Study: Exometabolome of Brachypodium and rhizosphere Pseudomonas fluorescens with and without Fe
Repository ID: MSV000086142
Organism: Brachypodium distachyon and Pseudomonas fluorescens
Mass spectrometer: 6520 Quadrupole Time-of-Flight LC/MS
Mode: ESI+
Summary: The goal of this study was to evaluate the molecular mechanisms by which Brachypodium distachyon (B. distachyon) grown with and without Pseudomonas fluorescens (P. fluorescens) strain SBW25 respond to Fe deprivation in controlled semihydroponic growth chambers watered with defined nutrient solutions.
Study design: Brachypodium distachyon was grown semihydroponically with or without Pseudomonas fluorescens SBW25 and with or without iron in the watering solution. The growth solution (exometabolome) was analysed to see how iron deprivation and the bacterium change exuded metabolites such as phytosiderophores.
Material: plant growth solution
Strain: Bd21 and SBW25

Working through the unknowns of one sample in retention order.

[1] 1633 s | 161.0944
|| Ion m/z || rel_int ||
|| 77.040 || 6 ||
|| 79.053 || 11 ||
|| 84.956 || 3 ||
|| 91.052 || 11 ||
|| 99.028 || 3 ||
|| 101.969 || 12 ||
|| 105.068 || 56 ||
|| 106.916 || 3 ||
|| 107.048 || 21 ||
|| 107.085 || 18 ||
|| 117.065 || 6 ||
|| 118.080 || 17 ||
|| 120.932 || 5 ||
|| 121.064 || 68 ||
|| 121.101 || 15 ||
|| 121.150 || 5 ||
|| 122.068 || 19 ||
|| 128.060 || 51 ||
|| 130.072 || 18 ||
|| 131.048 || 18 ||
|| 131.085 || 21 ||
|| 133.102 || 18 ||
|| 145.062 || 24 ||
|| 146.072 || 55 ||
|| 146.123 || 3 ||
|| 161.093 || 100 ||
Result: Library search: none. Tentative formulas, best first: C11H13O+ 0.87. If C11H13O+: assigned ions: 131.085 C10H11+, 131.048 C9H7O+, 121.064 C8H9O+, 107.085 C8H11+, 107.048 C7H7O+, 105.068 C8H9+, 79.053 C6H7+. Losses from the precursor: CH2O to 131.085.

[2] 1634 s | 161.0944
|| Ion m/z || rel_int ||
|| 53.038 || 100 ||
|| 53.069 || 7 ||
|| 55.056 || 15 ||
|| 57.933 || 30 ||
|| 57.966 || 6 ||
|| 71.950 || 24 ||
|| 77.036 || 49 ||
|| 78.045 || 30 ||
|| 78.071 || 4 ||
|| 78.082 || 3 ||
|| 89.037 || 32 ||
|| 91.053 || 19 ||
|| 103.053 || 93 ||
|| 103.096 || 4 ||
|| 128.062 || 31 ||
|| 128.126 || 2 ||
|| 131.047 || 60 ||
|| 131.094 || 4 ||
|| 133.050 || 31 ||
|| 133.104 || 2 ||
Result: Best ion formula, uncertain: C11H13O+.
Assigned peaks: 53.038 C4H5+; 78.045 C6H6+•; 89.037 C7H5+ loss of C4H8O; 91.053 C7H7+ loss of C4H6O; 103.053 C8H7+ loss of C3H6O; 128.062 C10H8+•
Ranked candidates for C11H12O [M+H]+: 3,7-dimethyl-4H-chromene, CC1=COc2cc(C)ccc2C1: 0.09; 1-buta-1,2-dienyl-4-methoxybenzene, CC=C=Cc1ccc(OC)cc1: 0.05; 1-buta-1,2-dienyl-2-methoxybenzene, CC=C=Cc1ccccc1OC: 0.03; something else: 0.83

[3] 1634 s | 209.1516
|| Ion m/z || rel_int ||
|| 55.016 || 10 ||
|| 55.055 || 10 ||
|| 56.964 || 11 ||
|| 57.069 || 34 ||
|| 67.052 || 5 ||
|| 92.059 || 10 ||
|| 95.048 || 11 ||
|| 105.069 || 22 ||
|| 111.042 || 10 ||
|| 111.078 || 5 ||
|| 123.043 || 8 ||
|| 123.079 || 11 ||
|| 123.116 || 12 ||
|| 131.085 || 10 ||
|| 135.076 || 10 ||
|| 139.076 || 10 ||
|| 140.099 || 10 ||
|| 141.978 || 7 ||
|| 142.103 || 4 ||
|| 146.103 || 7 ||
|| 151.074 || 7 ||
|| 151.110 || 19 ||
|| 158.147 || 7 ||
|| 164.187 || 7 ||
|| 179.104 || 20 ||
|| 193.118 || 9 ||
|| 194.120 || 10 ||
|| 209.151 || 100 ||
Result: C13H21O2+; most likely C13H20O2 as [M+H]+. No structure assigned.

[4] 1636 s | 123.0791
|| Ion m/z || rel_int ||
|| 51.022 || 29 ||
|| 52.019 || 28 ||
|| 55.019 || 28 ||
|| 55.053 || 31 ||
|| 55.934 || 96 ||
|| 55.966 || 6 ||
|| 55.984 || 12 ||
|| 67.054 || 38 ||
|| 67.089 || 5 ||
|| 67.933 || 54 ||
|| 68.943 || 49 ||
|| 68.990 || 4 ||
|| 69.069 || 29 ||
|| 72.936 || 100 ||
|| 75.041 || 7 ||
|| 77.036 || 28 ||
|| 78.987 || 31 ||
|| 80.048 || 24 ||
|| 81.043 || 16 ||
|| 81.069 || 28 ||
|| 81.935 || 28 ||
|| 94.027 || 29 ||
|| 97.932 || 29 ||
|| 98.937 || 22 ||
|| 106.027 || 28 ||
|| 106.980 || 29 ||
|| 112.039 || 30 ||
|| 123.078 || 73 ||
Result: Best ion formula, uncertain: C8H11O+. Much of the strong signal is not assigned to this ion.

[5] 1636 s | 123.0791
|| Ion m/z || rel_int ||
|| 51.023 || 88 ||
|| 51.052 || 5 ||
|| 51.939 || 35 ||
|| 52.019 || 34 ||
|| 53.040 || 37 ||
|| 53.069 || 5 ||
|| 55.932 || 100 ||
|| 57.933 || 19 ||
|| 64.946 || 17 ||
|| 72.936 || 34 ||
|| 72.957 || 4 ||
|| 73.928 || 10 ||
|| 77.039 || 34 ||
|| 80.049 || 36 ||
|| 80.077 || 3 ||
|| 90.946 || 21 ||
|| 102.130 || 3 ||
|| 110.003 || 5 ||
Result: Best ion formula, uncertain: C8H11O+. This scan alone may not settle the call. Much of the strong signal is not assigned to this ion.

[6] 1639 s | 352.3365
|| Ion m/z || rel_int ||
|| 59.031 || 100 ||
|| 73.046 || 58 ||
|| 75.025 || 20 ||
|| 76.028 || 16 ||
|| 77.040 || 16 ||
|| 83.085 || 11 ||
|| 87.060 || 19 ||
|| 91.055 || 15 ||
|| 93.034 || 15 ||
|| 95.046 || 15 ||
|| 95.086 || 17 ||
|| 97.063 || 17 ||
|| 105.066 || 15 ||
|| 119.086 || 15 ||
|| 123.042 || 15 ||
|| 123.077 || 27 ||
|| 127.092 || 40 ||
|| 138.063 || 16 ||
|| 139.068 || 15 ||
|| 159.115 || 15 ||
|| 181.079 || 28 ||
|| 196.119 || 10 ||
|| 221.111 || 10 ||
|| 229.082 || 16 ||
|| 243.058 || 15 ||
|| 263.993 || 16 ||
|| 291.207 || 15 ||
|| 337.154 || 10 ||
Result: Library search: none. No confident formula. Small ions: 95.086 C7H11+, 83.085 C6H11+.

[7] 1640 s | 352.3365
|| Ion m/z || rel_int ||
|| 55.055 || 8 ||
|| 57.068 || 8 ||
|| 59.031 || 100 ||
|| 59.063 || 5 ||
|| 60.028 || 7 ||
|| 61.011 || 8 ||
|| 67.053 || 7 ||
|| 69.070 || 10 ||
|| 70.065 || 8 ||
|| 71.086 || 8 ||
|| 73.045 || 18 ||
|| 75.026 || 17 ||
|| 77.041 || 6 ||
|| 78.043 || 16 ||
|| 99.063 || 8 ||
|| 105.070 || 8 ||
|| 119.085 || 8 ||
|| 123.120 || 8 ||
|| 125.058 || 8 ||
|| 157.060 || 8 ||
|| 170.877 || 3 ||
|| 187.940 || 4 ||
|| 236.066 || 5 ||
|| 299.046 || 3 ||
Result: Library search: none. No confident formula. Small ions: 119.085 C9H11+, 105.070 C8H9+, 71.086 C5H11+, 70.065 C4H8N+, 69.070 C5H9+, 55.055 C4H7+.

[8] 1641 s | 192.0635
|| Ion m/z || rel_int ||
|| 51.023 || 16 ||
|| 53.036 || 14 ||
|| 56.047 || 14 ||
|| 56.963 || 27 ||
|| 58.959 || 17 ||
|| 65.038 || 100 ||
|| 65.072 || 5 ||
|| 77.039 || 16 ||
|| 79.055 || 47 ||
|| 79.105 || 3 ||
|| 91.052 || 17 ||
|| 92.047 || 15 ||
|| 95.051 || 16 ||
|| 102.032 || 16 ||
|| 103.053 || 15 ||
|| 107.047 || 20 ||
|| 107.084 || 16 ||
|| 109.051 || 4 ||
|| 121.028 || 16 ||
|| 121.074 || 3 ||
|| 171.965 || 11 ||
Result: C10H10NO3+; most likely C10H9NO3 as [M+H]+. No structure assigned.

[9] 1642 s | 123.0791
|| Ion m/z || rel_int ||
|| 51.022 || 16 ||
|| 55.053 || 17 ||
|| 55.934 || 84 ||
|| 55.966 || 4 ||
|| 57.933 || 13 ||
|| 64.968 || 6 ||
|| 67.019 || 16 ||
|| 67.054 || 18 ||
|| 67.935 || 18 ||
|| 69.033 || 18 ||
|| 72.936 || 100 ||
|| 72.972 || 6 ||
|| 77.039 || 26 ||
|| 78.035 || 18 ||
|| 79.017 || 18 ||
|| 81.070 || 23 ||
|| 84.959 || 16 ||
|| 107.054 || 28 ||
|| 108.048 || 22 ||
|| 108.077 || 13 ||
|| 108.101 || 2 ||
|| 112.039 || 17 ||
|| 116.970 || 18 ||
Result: Best ion formula, uncertain: C8H11O+. Much of the strong signal is not assigned to this ion.

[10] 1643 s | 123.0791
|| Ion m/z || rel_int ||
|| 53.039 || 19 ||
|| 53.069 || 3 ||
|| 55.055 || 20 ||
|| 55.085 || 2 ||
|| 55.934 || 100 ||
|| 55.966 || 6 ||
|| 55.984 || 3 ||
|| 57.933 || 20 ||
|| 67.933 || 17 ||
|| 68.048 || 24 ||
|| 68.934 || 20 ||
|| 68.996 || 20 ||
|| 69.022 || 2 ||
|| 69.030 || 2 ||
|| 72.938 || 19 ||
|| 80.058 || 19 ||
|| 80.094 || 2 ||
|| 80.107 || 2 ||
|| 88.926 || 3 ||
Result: Best ion formula, uncertain: C8H11O+. This scan alone may not settle the call. Much of the strong signal is not assigned to this ion.

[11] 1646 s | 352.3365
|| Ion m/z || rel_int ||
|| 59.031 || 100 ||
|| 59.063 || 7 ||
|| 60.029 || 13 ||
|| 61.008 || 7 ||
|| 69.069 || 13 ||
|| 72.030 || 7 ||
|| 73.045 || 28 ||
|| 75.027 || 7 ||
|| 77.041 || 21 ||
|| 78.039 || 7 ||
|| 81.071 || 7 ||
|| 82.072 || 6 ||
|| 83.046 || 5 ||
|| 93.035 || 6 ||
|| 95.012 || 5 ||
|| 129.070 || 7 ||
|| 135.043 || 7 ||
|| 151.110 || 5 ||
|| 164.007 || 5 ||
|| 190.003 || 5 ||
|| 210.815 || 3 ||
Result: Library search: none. No confident formula. Small ions: 129.070 C10H9+, 69.069 C5H9+.

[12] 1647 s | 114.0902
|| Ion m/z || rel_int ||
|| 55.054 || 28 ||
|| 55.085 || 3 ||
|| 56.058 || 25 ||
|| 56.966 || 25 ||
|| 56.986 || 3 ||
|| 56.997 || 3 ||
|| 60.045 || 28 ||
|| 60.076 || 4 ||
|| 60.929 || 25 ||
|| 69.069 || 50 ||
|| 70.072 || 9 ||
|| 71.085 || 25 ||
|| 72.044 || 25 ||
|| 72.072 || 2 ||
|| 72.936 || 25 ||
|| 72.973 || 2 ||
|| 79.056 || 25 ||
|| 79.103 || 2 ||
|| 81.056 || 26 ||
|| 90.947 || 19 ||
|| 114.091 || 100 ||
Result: C6H12NO+; most likely C6H11NO as [M+H]+. No structure assigned.

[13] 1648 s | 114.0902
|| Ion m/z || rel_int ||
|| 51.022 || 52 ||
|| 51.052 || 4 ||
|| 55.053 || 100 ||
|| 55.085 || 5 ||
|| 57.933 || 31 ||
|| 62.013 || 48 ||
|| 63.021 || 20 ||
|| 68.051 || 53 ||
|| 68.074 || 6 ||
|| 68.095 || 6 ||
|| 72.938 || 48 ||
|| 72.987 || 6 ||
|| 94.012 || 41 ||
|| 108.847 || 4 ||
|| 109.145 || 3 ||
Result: The ion is C6H12NO+.

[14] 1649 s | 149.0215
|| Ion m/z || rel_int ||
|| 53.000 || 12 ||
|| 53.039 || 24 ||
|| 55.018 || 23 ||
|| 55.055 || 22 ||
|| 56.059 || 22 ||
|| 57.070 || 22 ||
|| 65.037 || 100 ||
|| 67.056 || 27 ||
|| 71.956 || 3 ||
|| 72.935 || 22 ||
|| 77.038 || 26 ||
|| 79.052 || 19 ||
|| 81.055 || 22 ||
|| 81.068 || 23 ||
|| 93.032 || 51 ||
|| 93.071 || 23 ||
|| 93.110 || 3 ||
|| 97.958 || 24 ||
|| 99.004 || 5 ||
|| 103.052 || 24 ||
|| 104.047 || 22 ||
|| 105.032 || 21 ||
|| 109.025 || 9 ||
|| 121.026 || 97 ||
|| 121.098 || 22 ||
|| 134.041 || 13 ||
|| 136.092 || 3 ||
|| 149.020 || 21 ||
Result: Best ion formula, uncertain: C8H5O3+. Much of the strong signal is not assigned to this ion.

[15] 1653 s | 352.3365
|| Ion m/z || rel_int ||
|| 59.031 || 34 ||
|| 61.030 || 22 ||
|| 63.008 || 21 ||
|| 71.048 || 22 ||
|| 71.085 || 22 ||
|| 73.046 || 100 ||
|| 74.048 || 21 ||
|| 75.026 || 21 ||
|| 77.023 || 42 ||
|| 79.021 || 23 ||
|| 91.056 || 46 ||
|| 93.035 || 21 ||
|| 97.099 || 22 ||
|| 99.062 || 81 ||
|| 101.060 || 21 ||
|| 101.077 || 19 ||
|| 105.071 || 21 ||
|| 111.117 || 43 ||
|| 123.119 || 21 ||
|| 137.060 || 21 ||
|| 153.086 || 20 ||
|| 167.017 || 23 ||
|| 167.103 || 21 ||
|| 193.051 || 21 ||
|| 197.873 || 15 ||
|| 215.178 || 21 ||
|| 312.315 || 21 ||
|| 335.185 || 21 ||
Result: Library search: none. No confident formula. Small ions: 137.060 C8H9O2+, 101.060 C5H9O2+, 77.023 C2H5O3+, 71.085 C5H11+.
